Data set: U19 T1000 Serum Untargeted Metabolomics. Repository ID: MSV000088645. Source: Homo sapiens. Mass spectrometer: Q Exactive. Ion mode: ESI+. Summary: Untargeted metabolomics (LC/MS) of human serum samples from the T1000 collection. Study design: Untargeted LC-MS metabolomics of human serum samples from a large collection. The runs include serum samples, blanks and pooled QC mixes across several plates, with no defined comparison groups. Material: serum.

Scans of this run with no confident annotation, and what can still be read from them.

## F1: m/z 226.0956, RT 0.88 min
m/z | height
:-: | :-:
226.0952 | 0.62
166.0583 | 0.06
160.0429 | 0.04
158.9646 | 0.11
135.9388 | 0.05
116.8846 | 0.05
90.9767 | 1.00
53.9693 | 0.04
Ion formula C11H13N3NaO+; adduct and structure open. Another ion of the same compound would help confirm this. Some main peaks are unassigned, so the spectrum may be mixed.

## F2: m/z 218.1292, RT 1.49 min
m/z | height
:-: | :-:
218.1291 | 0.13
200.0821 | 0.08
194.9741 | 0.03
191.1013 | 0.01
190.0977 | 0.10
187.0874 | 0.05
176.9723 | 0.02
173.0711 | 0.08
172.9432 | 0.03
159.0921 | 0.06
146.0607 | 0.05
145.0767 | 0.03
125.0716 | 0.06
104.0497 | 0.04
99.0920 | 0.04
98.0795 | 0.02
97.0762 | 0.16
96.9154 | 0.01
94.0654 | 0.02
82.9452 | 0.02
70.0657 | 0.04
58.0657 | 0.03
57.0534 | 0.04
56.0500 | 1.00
Fragment formulas: 190.0977 C10H12N3O+, 173.0711 C10H9N2O+, 97.0762 C5H9N2+, 56.0500 C3H6N+. Likely Noramidopyrine, CNc1c(C)n(C)n(-c2ccccc2)c1=O (C12H15N3O, [M+H]+). Likely class: Azoles. (p = 0.89).
Chance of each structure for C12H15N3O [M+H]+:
Noramidopyrine, CNc1c(C)n(C)n(-c2ccccc2)c1=O (0.89)
something else (0.11)

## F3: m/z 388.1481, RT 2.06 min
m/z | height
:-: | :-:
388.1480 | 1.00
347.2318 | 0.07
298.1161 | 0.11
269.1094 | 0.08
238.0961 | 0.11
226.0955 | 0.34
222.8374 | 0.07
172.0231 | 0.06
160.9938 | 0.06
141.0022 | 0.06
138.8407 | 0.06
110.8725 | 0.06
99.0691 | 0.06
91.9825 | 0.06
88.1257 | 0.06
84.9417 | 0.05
Precursor loses C6H10O5 to 226.0955. Best ion formula, uncertain: C17H23N3NaO6+. Another ion of the same compound would help confirm this.

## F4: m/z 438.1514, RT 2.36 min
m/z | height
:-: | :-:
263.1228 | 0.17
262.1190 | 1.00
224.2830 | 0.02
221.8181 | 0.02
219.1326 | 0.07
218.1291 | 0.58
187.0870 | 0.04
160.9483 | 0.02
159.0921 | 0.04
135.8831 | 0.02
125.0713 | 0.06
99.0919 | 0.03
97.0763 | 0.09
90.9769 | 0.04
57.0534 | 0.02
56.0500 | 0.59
Precursor loses C6H8O6 to 262.1190. Fragments with one fitting formula: 125.0713 C6H9N2O+, 97.0763 C5H9N2+, 56.0500 C3H6N+. No formula scored well. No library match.

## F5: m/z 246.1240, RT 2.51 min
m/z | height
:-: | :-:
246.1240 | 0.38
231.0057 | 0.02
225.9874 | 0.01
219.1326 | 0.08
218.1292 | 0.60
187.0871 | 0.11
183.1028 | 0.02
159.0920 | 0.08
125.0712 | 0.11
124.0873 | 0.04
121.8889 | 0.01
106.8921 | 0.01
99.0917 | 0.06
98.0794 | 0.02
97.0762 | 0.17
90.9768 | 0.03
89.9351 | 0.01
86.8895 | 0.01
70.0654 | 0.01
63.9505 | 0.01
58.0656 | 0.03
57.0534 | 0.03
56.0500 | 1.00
Precursor loses CO to 218.1292. [M+H]+ of C13H15N3O2; best candidate, uncertain: Cc1c(N(C)C=O)c(=O)n(-c2ccccc2)n1C. (p = 0.63).
Chance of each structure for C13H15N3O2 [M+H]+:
Cc1c(N(C)C=O)c(=O)n(-c2ccccc2)n1C (0.63)
CN(C)c1c(C=O)n(C)n(-c2ccccc2)c1=O (0.03)
something else (0.34)

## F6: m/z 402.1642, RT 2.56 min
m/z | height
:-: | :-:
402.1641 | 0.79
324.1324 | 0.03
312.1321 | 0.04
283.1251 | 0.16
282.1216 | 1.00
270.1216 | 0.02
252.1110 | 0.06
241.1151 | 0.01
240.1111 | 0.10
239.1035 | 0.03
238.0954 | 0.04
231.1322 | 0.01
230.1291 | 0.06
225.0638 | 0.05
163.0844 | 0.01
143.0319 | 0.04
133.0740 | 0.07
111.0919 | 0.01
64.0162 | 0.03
Precursor loses C6H10O5 to 240.1111. Best ion formula, uncertain: C18H25N3NaO6+. (p = 0.82)

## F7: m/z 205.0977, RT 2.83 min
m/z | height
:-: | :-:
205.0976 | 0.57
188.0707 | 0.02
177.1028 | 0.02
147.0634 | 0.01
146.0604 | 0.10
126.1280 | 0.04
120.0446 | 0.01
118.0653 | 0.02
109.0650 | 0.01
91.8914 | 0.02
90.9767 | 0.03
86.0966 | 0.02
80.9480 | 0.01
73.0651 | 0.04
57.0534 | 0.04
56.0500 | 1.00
Likely 4-hydroxyantipyrine, Cc1c(O)c(=O)n(-c2ccccc2)n1C (C11H12N2O2, [M+H]+). (p = 0.79).
Chance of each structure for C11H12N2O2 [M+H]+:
4-hydroxyantipyrine, Cc1c(O)c(=O)n(-c2ccccc2)n1C (0.79)
something else (0.21)

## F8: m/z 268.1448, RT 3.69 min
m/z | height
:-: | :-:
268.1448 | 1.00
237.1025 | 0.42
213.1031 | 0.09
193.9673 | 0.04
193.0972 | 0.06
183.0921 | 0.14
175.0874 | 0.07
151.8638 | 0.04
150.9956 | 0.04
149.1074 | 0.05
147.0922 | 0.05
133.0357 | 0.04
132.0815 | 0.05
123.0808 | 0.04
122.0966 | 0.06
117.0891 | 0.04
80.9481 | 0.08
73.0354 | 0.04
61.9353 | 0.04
Precursor loses CH5N to 237.1025. Ion C16H18N3O+, likely [M+H]+ of C16H17N3O; structure open. (p = 0.83)
